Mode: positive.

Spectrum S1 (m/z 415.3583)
111.1178 5 C8H15+
151.0765 100 C9H11O2+
152.0799 6
177.0898 19
191.1071 16 C12H15O2+
205.1225 8 C13H17O2+
206.1239 4
219.1445 5
413.3796 16
415.3623 17 C28H47O2+ precursor
Result: Tentative composition C28H47O2+. A better scan would help confirm this. Retention time: 8.1 min.
Ranked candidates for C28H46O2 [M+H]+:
10% CC(C)=CCCC(C)CCCC(C)CCCC1(C)CCc2cc(O)c(C)c(C)c2O1
8% CC(=CCCC(C)CCCC1(C)CCc2cc(O)c(C)c(C)c2O1)CCCC(C)C
8% CC(=CCCC1(C)CCc2cc(O)c(C)c(C)c2O1)CCCC(C)CCCC(C)C
7% CC(=CCCC(C)CCCC1(C)CCc2c(C)c(O)cc(C)c2O1)CCCC(C)C
7% CC(C)=CCCC(C)CCCC(C)CCCC1(C)CCc2c(C)c(O)cc(C)c2O1
60% other

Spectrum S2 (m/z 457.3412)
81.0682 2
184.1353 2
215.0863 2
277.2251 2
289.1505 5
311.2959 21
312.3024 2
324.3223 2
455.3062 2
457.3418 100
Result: Tentative composition C24H51NaO4P+. Another ion of the same compound would help confirm this. Retention time: 7.5 min.

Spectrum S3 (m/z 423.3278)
81.0708 25 C6H9+
95.0869 25 C7H11+
109.1028 18
121.1009 21 C9H13+
164.0834 12 C10H12O2+•
165.0918 100 C10H13O2+
166.0980 22
169.1012 11 C13H13+
205.1220 13 C13H17O2+
421.3486 45
Result: The ion is C29H43O2+. A better scan would help confirm this. Retention time: 7.9 min.
Ranked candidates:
30% Vatiquinone, CC(C)=CCCC(C)=CCCC(C)=CCCC(C)(O)CCC1=C(C)C(=O)C(C)=C(C)C1=O as [M+H-H2O]+
12% CC(C)=CCCC(C)=CC=CC(C)=CCCC1(C)CCc2c(C)c(O)c(C)c(C)c2O1 as [M+H]+
58% other

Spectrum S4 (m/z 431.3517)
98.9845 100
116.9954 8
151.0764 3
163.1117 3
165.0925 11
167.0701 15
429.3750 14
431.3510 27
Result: Tentative composition C28H47O3+. A better scan would help confirm this. Some main peaks are unassigned, so the spectrum may be mixed. Retention time: 8.3 min.

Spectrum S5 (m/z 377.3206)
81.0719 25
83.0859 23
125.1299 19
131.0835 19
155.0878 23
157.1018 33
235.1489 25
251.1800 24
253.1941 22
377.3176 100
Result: Low-mass fragments fit 157.1018 C12H13+, 83.0859 C6H11+. No confident formula. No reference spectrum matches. Retention time: 8.2 min.

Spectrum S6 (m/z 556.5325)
83.0872 10
252.2649 6
266.2812 9
268.2626 7 C17H34NO+
270.2815 22 C17H36NO+
284.2925 13
520.5079 19 C34H66NO2+ loss of 2 H2O
538.5189 100 C34H68NO3+ loss of H2O
539.5223 21
556.5295 61 C34H70NO4+ precursor
Result: Likely formula C34H69NO4 ([M+H]+, ion C34H70NO4+). A better scan would help confirm this. Retention time: 8.1 min.

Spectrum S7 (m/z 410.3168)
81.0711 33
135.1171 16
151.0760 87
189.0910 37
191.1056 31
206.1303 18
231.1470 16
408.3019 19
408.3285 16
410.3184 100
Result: Low-mass fragments fit 135.1171 C10H15+, 81.0711 C6H9+. No confident formula. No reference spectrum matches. Retention time: 7.7 min.

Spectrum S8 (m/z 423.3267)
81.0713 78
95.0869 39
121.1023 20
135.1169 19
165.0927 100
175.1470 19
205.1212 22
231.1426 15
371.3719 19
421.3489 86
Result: The ion is C29H43O2+. A better scan would help confirm this. Retention time: 8.0 min.

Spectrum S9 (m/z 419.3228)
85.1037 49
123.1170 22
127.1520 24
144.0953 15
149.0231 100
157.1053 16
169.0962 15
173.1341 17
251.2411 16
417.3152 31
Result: Low-mass fragments fit 173.1341 C13H17+, 123.1170 C9H15+. No confident formula. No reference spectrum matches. Retention time: 7.7 min.

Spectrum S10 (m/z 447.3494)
83.0865 20 C6H11+
85.1013 51 C6H13+
98.9845 27
99.1174 27 C7H15+
123.1144 18
139.0751 32 C8H11O2+
141.1660 13
149.0234 100 C8H5O3+
307.2987 19 C21H39O+
445.3630 38
Result: Tentative composition C28H47O4+. Retention time: 8.1 min.

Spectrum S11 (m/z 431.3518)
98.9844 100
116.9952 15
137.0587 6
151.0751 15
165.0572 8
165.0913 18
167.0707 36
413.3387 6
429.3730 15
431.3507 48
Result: Tentative composition C28H47O3+. A better scan would help confirm this. Some main peaks are unassigned, so the spectrum may be mixed. Retention time: 8.2 min.

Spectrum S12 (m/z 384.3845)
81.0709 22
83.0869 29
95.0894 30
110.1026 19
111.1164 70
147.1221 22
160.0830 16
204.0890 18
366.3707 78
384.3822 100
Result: Tentative composition C24H50NO2+. Retention time: 8.1 min.

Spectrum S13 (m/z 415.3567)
123.0844 6
151.0760 100 C9H11O2+
152.0778 10
165.0946 12
177.0903 35 C11H13O2+
191.1069 28 C12H15O2+
205.1237 16 C13H17O2+
219.1418 5
413.3781 39
415.3627 22 C28H47O2+ precursor
Result: Tentative composition C28H47O2+. A better scan would help confirm this. Retention time: 8.1 min.
Ranked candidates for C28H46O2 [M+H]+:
11% CC(C)=CCCC(C)CCCC(C)CCCC1(C)CCc2cc(O)c(C)c(C)c2O1
8% CC(=CCCC1(C)CCc2cc(O)c(C)c(C)c2O1)CCCC(C)CCCC(C)C
8% CC(=CCCC(C)CCCC1(C)CCc2cc(O)c(C)c(C)c2O1)CCCC(C)C
5% CC(C)=CCCC(C)CCCC(C)CCCC1(C)CCc2c(C)c(O)cc(C)c2O1
4% CC(=CCCC(C)CCCC1(C)CCc2c(C)c(O)cc(C)c2O1)CCCC(C)C
64% other

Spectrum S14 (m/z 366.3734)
83.0856 13 C6H11+
97.1038 6
100.0761 8 C5H10NO+
109.1022 7 C8H13+
135.1156 6
149.1356 6
163.1510 7
198.1860 7 C12H24NO+
349.3478 30 C24H45O+ loss of NH3
366.3733 100 C24H48NO+ precursor
Result: A weak lead: FA 24:1 amide, C24H47NO, [M+H]+. Retention time: 8.1 min.

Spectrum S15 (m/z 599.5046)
81.0708 44 C6H9+
85.0649 24 C5H9O+
147.1181 34 C11H15+
159.1176 28 C12H15+
161.1339 27 C12H17+
171.1178 23 C13H15+
281.2269 38 C21H29+
283.2404 42
299.2386 100 C21H31O+
300.2397 21
Result: Tentative composition C39H67O4+. Retention time: 8.2 min.

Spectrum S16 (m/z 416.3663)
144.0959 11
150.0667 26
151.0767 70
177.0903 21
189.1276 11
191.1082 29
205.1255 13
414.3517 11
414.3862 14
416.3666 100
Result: Low-mass fragments fit 151.0767 C9H11O2+. No confident formula. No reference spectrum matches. Retention time: 8.3 min.

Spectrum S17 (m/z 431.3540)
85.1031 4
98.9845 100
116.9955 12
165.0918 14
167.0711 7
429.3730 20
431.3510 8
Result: Tentative composition C28H47O3+. A better scan would help confirm this. Some main peaks are unassigned, so the spectrum may be mixed. Retention time: 8.1 min.

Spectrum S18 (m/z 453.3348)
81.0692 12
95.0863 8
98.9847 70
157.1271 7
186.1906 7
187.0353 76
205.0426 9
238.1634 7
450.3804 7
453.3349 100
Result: Tentative composition C30H45O3+. A better scan would help confirm this. Some main peaks are unassigned, so the spectrum may be mixed. Retention time: 8.2 min.

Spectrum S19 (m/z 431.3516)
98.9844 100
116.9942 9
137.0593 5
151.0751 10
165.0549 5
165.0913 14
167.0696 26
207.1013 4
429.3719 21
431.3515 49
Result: Tentative composition C28H47O3+. A better scan would help confirm this. Some main peaks are unassigned, so the spectrum may be mixed. Retention time: 8.2 min.

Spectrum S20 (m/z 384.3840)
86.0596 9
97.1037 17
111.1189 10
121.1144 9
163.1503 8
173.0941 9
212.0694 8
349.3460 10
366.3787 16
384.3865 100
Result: Tentative composition C24H50NO2+. Retention time: 8.1 min.

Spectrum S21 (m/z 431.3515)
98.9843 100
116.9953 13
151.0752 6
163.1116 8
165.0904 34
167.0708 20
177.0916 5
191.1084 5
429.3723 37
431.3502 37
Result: Tentative composition C28H47O3+. A better scan would help confirm this. Some main peaks are unassigned, so the spectrum may be mixed. Retention time: 8.2 min.

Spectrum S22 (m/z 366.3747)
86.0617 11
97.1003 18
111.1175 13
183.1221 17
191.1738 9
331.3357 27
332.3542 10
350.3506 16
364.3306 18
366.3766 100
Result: The ion is C24H48NO+. A better scan would help confirm this. Retention time: 8.0 min.

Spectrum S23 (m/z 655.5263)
106.0506 36 C3H8NO3+
145.0628 25
251.2403 29
280.2628 20 C18H34NO+
281.2672 21
308.2578 100 C19H34NO2+
395.2984 19
413.3022 41 C22H41N2O5+
431.3076 19
637.5145 35 C37H69N2O6+ loss of H2O
Result: Likely formula C37H70N2O7 ([M+H]+, ion C37H71N2O7+). Likely class: Carboxylic acids and derivatives. Retention time: 7.9 min.
Ranked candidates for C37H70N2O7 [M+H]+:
30% CC(C)CCCCCCCCCCCC(=O)OC(CCCCCCCCCCCC(C)C)CC(=O)NCC(=O)NC(CO)C(=O)O
13% NAGlySer 15:0/17:0, CCCCCCCCCCCCCCC(=O)OC(CCCCCCCC)CCCCCCCC(=O)NCC(=O)NC(CO)C(=O)O
57% other

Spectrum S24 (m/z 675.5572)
135.1187 5
147.1147 5
149.1331 4
247.1694 4
283.2623 28 C18H35O2+
339.2665 12
357.2798 100 C24H37O2+
358.2831 24
375.2887 5 C24H39O3+
672.5146 9
Result: Likely formula C42H74O6 ([M+H]+, ion C42H75O6+). Likely class: Steroids and steroid derivatives. Retention time: 7.6 min.
Ranked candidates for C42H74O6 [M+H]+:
8% CCCCCCC(O)CCCCCCCCCCC(=O)OC1CCC2(C)C(CCC3C2CC(O)C2(C)C(C(C)CCC(=O)O)CCC32)C1 (in silico)
6% CCCCCCC(O)CCCCCCCCCCC(=O)OC1CCC2(C)C(C1)CC(O)C1C2CCC2(C)C(C(C)CCC(=O)O)CCC12 (in silico)
86% other

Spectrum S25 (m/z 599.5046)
81.0711 42 C6H9+
85.0655 25 C5H9O+
135.1177 25 C10H15+
147.1177 28 C11H15+
159.1160 31
161.1335 41 C12H17+
281.2250 71
283.2402 62
299.2389 100 C21H31O+
300.2383 20
Result: Tentative composition C39H67O4+. Retention time: 8.2 min.

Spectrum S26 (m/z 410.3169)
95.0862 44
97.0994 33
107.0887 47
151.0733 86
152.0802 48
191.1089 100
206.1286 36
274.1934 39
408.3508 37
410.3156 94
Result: Low-mass fragments fit 95.0862 C7H11+. No confident formula. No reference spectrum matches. Retention time: 7.7 min.

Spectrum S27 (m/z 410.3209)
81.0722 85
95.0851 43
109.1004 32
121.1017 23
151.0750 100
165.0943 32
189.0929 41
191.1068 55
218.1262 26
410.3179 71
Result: Low-mass fragments fit 121.1017 C9H13+, 95.0851 C7H11+. No confident formula. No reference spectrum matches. Retention time: 7.7 min.

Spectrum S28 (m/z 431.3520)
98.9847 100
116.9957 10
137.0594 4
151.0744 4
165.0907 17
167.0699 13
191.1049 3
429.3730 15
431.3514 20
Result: Tentative composition C28H47O3+. A better scan would help confirm this. Some main peaks are unassigned, so the spectrum may be mixed. Retention time: 8.3 min.

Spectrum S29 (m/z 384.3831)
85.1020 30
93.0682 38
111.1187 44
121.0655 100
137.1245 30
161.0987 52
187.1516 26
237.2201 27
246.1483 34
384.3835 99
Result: The ion is C24H50NO2+. Retention time: 8.1 min.

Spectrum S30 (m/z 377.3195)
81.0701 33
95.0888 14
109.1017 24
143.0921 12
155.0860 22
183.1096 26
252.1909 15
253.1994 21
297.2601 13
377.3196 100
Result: The ion is C28H41+. A better scan would help confirm this. Retention time: 8.3 min.

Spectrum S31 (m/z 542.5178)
95.0883 13
142.0268 12
252.2728 16
254.2438 8
270.2819 33
288.3012 11
506.4975 8 C33H64NO2+ loss of 2 H2O
524.5037 100 C33H66NO3+ loss of H2O
525.5104 31
542.5110 35 C33H68NO4+ precursor
Result: Likely formula C33H67NO4 ([M+H]+, ion C33H68NO4+). Likely class: Sphingolipids. A better scan would help confirm this. Retention time: 7.9 min.

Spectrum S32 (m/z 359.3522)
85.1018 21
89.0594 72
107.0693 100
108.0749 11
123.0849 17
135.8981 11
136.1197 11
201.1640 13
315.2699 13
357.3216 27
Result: Tentative composition C22H47O3+. A better scan would help confirm this. Retention time: 7.5 min.

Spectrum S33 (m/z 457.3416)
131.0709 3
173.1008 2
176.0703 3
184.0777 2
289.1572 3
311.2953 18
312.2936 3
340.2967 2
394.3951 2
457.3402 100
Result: Tentative composition C24H51NaO4P+. Another ion of the same compound would help confirm this. Retention time: 7.6 min.

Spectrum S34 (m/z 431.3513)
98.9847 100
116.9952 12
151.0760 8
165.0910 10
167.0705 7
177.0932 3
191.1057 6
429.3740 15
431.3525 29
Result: Tentative composition C28H47O3+. A better scan would help confirm this. Some main peaks are unassigned, so the spectrum may be mixed. Retention time: 8.2 min.

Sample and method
Organism: Homo sapiens
Acquired on: maXis
Material: feces (swab extract)
Extract: 90% ethanol
Project: AMG 500 09202016
